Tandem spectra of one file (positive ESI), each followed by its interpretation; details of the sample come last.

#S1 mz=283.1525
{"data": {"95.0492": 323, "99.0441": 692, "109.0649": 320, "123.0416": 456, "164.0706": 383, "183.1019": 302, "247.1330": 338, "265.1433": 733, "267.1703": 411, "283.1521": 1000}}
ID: Losses from the precursor: H2O to 265.1433. Fragments with one fitting formula: 109.0649 C7H9O+, 99.0441 C5H7O2+, 95.0492 C6H7O+. No formula scored well. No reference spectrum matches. Retention 2.8 min.

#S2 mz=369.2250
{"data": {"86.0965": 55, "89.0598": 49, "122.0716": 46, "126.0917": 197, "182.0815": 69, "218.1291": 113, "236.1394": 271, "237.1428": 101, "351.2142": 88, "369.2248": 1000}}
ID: Losses from the precursor: H2O to 351.2142. Candidate ion formulas, none certain: C16H29N6O4+ (96% of fragment height). The first would be C16H28N6O4 as [M+H]+. Assuming C16H29N6O4+: peaks explained: 351.2142 C16H27N6O3+, 236.1394 C12H18N3O2+, 218.1291 C12H16N3O+, 182.0815 C9H12NO3+, 126.0917 C7H12NO+, 122.0716 C6H8N3+, 86.0965 C5H12N+. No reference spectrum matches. Retention 2.8 min.

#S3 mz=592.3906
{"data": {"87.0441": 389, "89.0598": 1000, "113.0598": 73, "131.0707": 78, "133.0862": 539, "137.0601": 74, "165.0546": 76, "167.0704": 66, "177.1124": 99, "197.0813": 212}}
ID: C26H58NO13+; most likely C26H54O13 as [M+NH4]+. No structure assigned. Confidence 0.70. Retention 2.8 min.
Annotated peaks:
- 87.0441 C4H7O2+
- 89.0598 C4H9O2+
- 113.0598 C6H9O2+
- 131.0707 C6H11O3+
- 133.0862 C6H13O3+
- 137.0601 C8H9O2+
- 165.0546 C9H9O3+
- 167.0704 C9H11O3+
- 177.1124 C8H17O4+
- 197.0813 C10H13O4+

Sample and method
Source: Homo sapiens
Instrument: Q Exactive
Study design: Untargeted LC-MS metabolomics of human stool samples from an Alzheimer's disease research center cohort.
This injection: material: stool
Project: U19 Stanford ADRC Samples
